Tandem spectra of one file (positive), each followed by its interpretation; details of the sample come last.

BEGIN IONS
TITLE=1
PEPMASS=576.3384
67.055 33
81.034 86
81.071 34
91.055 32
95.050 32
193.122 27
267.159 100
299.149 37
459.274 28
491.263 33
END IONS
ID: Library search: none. Ranked ion formulas (unconfirmed): C28H50NO11+ 0.68. If C28H50NO11+: fragment formulas: 491.263 C27H39O8+, 459.274 C27H39O6+, 299.149 C15H23O6+, 267.159 C15H23O4+, 193.122 C12H17O2+, 95.050 C6H7O+, 91.055 C7H7+, 81.071 C6H9+, 81.034 C5H5O+, 67.055 C5H7+. CE 27.5.

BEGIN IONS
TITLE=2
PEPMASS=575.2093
203.052 1 C6H12NaO6+
349.105 1 C19H18NaO5+
395.146 1 C21H24NaO6+
575.209 100 C27H36NaO12+ precursor
END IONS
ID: Likely formula C27H36O12 ([M+Na]+, ion C27H36NaO12+). (p = 0.72). CE 27.5.

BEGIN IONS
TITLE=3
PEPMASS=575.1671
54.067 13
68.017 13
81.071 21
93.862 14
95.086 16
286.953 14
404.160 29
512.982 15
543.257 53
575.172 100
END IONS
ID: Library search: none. No confident formula. By mass alone: 95.086 C7H11+, 81.071 C6H9+. CE 27.5.

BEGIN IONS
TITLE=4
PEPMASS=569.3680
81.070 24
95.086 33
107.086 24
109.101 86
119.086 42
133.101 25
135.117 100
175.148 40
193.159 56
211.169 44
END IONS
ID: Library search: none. Ranked ion formulas (unconfirmed): C31H53O9+ 0.79. If C31H53O9+: main product ions: 211.169 C13H23O2+, 193.159 C13H21O+, 175.148 C13H19+, 135.117 C10H15+, 133.101 C10H13+, 119.086 C9H11+, 109.101 C8H13+, 107.086 C8H11+, 95.086 C7H11+, 81.070 C6H9+. CE 27.5.

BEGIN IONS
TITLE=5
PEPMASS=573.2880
59.050 14 C3H7O+
101.060 3 C5H9O2+
114.055 18
129.055 19 C6H9O3+
153.018 7 C7H5O4+
266.066 20
333.079 28 C11H18NaO10+
335.095 18 C11H20NaO10+
411.291 2
573.288 100 C26H46NaO12+ precursor
END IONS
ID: Tentative composition C26H46NaO12+. (p = 0.55). CE 27.5.

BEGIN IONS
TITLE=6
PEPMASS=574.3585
93.070 100 C7H9+
107.086 31 C8H11+
119.086 34 C9H11+
121.101 92 C9H13+
167.107 38 C10H15O2+
175.148 70 C13H19+
271.108 33
311.148 30 C16H23O6+
408.191 71
438.202 47
END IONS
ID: Tentative composition C29H52NO10+. (p = 0.78). CE 27.5.

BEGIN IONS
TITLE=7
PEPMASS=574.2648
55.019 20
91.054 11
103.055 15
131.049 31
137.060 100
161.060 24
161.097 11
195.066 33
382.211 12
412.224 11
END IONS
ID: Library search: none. Ranked ion formulas (unconfirmed): C30H40NO10+ 0.73. If C30H40NO10+: main product ions: 195.066 C10H11O4+, 161.097 C11H13O+, 161.060 C10H9O2+, 137.060 C8H9O2+, 131.049 C9H7O+, 103.055 C8H7+, 91.054 C7H7+, 55.019 C3H3O+. CE 27.5.

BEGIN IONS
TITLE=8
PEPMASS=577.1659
84.045 60 C4H6NO+
101.071 6 C4H9N2O+
130.050 86 C5H8NO3+
139.039 6 C7H7O3+
147.076 100 C5H11N2O3+
165.018 6 C8H5O4+
177.054 9 C10H9O3+
245.044 5 C13H9O5+
245.113 10 C10H17N2O5+
315.049 7 C16H11O7+
END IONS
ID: Tentative composition C26H29N2O13+. (p = 0.61). CE 27.5.

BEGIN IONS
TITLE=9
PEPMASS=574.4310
57.071 55 C4H9+
67.055 42 C5H7+
71.086 46 C5H11+
79.055 37 C6H7+
81.071 50 C6H9+
93.070 43 C7H9+
163.112 37 C11H15O+
301.165 53 C15H25O6+
313.274 100 C19H37O3+
539.391 40
END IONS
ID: Tentative composition C31H60NO8+. CE 27.5.

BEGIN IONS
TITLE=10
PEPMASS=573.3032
57.071 25 C4H9+
67.055 8 C5H7+
71.086 19 C5H11+
81.070 10 C6H9+
83.086 6 C6H11+
85.102 9 C6H13+
95.086 14 C7H11+
98.985 31 H4O4P+
155.010 25 C3H8O5P+
313.273 100 C19H37O3+
END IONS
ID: Probably LPI 16:0, C25H49O12P, as [M+H]+. (p = 0.79). CE 27.5.

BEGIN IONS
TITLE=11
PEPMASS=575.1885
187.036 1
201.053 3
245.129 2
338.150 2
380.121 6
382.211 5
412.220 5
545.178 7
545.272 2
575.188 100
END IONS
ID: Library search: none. No confident formula. Neutral losses: CH2O to 545.178. CE 27.5.

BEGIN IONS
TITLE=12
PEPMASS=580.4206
67.055 100 C5H7+
79.055 61 C6H7+
81.071 92 C6H9+
91.055 52 C7H7+
93.071 95 C7H9+
95.086 69 C7H11+
105.070 78 C8H9+
119.086 56 C9H11+
131.086 52 C10H11+
267.160 56 C15H23O4+
END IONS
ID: Tentative composition C33H58NO7+. CE 27.5.

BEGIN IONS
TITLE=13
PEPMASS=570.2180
61.029 7 C2H5O2+
69.034 11 C4H5O+
81.034 6 C5H5O+
85.029 67 C4H5O2+
91.055 100 C7H7+
97.029 18 C5H5O2+
107.049 14 C7H7O+
127.039 17 C6H7O3+
145.050 25 C6H9O4+
163.060 10 C6H11O5+
END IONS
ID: [M+NH4]+ of C26H32O13; a weak lead is O=C(OCc1ccccc1)c1ccccc1OC1OC(COC2OC(CO)C(O)C(O)C2O)C(O)C(O)C1O or something close to it. (p = 0.52). CE 27.5.
Ranked candidates for C26H32O13 [M+NH4]+: 0.18 O=C(OCc1ccccc1)c1ccccc1OC1OC(COC2OC(CO)C(O)C(O)C2O)C(O)C(O)C1O; 0.82 something else

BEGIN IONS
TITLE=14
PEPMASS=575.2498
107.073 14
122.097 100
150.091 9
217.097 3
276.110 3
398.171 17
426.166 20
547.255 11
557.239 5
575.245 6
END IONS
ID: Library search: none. Ranked ion formulas (unconfirmed): C31H35N4O7+ 0.29. Neutral losses: CO to 547.255. By mass alone: 150.091 C9H12NO+, 122.097 C8H12N+. CE 27.5.

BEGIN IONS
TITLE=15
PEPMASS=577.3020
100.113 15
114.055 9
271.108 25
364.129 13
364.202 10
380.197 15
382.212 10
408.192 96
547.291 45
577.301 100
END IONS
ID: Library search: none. No confident formula. Neutral losses: CH2O to 547.291. By mass alone: 114.055 C5H8NO2+, 100.113 C6H14N+. CE 27.5.

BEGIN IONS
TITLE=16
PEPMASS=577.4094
55.055 63 C4H7+
67.055 100 C5H7+
79.055 59 C6H7+
81.071 82 C6H9+
91.055 49 C7H7+
93.070 67 C7H9+
95.086 49 C7H11+
105.070 54 C8H9+
527.372 49 C33H51O5+ (loss of CH6O2)
545.383 55 C33H53O6+ (loss of CH4O)
END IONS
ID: Likely formula C34H56O7 ([M+H]+, ion C34H57O7+). (p = 0.75). CE 27.5.

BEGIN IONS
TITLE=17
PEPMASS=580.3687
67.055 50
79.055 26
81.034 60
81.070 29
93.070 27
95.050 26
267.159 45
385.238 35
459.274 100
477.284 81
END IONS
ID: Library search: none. No confident formula. By mass alone: 95.050 C6H7O+, 93.070 C7H9+, 81.070 C6H9+, 81.034 C5H5O+, 79.055 C6H7+, 67.055 C5H7+. CE 27.5.

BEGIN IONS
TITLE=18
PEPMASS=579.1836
145.064 3 C10H9O+
167.070 26 C9H11O3+
173.060 5 C11H9O2+
181.049 7 C9H9O4+
247.025 2 C12H7O6+
373.091 5 C17H18NaO8+
387.143 5
399.071 6 C20H15O9+
417.154 3
579.184 100 C29H32NaO11+ precursor
END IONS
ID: Tentative composition C29H32NaO11+. (p = 0.59). CE 27.5.

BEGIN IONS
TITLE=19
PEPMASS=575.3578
81.071 16 C6H9+
85.029 21 C4H5O2+
95.086 20 C7H11+
119.086 12 C9H11+
145.101 13 C11H13+
267.174 14 C19H23O+
285.185 71 C19H25O2+
339.231 23 C23H31O2+
395.294 100 C27H39O2+
413.304 79 C27H41O3+
END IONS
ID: Tentative composition C33H51O8+. (p = 0.78). CE 27.5.

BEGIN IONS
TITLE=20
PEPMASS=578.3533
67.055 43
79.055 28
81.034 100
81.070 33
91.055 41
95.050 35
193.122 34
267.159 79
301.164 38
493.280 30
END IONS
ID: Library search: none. Ranked ion formulas (unconfirmed): C28H52NO11+ 0.62. If C28H52NO11+: peaks explained: 493.280 C27H41O8+, 301.164 C15H25O6+, 267.159 C15H23O4+, 193.122 C12H17O2+, 95.050 C6H7O+, 91.055 C7H7+, 81.070 C6H9+, 81.034 C5H5O+, 79.055 C6H7+, 67.055 C5H7+. CE 27.5.

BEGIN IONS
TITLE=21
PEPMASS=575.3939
55.055 55 C4H7+
67.055 100 C5H7+
79.055 92 C6H7+
81.070 97 C6H9+
91.055 83 C7H7+
93.070 76 C7H9+
95.086 62 C7H11+
105.070 75 C8H9+
107.086 48 C8H11+
119.086 49 C9H11+
END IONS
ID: Likely formula C34H54O7 ([M+H]+, ion C34H55O7+). (p = 0.76). CE 27.5.

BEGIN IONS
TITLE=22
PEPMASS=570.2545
105.070 6 C8H9+
133.065 8 C9H9O+
151.075 6 C9H11O2+
161.060 10 C10H9O2+
167.070 15 C9H11O3+
177.091 100 C11H13O2+
181.086 8 C10H13O3+
193.086 47 C11H13O3+
221.117 15 C13H17O3+
361.165 16 C20H25O6+
END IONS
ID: [M+NH4]+ of C27H36O12; a weak lead is COc1cc(C2Oc3c(OC)cc(CCCO)cc3C2COC2OC(CO)C(O)C(O)C2O)cc(OC)c1O or something close to it. Likely class: 2-arylbenzofuran flavonoids. (p = 0.52). CE 27.5.
Ranked candidates for C27H36O12 [M+NH4]+: 0.25 COc1cc(C2Oc3c(OC)cc(CCCO)cc3C2COC2OC(CO)C(O)C(O)C2O)cc(OC)c1O; 0.75 something else

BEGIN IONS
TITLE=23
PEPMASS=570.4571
57.071 56 C4H9+
69.071 11 C5H9+
71.086 45 C5H11+
85.102 28 C6H13+
89.060 100 C4H9O2+
99.117 8 C7H15+
133.086 59 C6H13O3+
177.112 24 C8H17O4+
371.229 9 C16H35O9+
553.431 9 C29H61O9+ (loss of NH3)
END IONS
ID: [M+NH4]+ of C29H60O9; a weak lead is CCCCCCCCCCCCCOCCOCCOCCOCCOCCOCCOCCOCCO or something close to it. Likely class: Organooxygen compounds. (p = 0.52). CE 27.5.
Ranked candidates for C29H60O9 [M+NH4]+: 0.41 CCCCCCCCCCCCCOCCOCCOCCOCCOCCOCCOCCOCCO; 0.10 CC(C)CCCCCCCCCCOCCOCCOCCOCCOCCOCCOCCOCCO; 0.49 something else

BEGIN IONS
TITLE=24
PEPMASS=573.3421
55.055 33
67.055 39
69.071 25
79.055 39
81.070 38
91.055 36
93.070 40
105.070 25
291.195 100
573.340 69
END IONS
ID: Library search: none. Ranked ion formulas (unconfirmed): C33H49O8+ 0.81. The first would be C33H48O8 as [M+H]+. If C33H49O8+: assigned ions: 291.195 C18H27O3+, 105.070 C8H9+, 93.070 C7H9+, 91.055 C7H7+, 81.070 C6H9+, 79.055 C6H7+, 69.071 C5H9+, 67.055 C5H7+, 55.055 C4H7+. CE 27.5.

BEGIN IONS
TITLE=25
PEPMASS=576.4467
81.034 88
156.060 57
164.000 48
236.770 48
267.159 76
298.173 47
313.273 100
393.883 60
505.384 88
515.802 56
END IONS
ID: Tentative composition C31H62NO8+. CE 27.5.

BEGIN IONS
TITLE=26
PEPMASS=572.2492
105.071 12 C8H9+
117.034 26 C8H5O+
131.049 22 C9H7O+
145.028 59 C9H5O2+
146.092 12
151.937 13
177.055 100 C10H9O3+
273.845 12
278.117 13 C18H16NO2+
403.138 12 C21H23O8+
END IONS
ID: Likely formula C30H34O10 ([M+NH4]+, ion C30H38NO10+). (p = 0.73). CE 27.5.
Ranked candidates for C30H34O10 [M+NH4]+: 0.06 COc1cc(C=CC(=O)OCCCc2ccc(OC(CO)C(O)c3ccc(O)c(OC)c3)c(OC)c2)ccc1O; 0.04 COc1cc(C=CC(=O)OCCCc2ccc(OC(OC)C(O)c3ccc(O)c(OC)c3)c(OC)c2)ccc1O; 0.90 something else

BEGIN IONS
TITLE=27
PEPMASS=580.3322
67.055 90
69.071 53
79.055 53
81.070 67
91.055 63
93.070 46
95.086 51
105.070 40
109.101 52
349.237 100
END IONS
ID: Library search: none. No confident formula. By mass alone: 109.101 C8H13+, 105.070 C8H9+, 95.086 C7H11+, 93.070 C7H9+, 91.055 C7H7+, 81.070 C6H9+, 79.055 C6H7+, 69.071 C5H9+. CE 27.5.

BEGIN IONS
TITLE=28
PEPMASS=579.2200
69.071 1 C5H9+
95.086 1 C7H11+
109.101 1 C8H13+
159.042 1 C8H8NaO2+
204.076 1 C10H13NaO3+•
352.129 1 C19H21NaO5+•
364.128 1 C20H21NaO5+•
416.324 1
549.208 1
579.219 100 C30H36NaO10+ precursor
END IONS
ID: Tentative composition C30H36NaO10+. (p = 0.81). CE 27.5.

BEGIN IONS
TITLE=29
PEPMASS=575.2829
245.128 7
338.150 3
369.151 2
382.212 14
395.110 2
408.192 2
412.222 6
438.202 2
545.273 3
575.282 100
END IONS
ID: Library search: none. No confident formula. Neutral losses: CH2O to 545.273. CE 27.5.

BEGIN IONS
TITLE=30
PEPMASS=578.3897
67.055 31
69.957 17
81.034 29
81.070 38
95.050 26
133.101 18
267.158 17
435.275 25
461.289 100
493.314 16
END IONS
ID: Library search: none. No confident formula. By mass alone: 133.101 C10H13+, 95.050 C6H7O+, 81.070 C6H9+, 81.034 C5H5O+, 67.055 C5H7+. CE 27.5.

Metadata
Study organism: Stachyurus yunnanensis
Mass spectrometer: Q Exactive
Project: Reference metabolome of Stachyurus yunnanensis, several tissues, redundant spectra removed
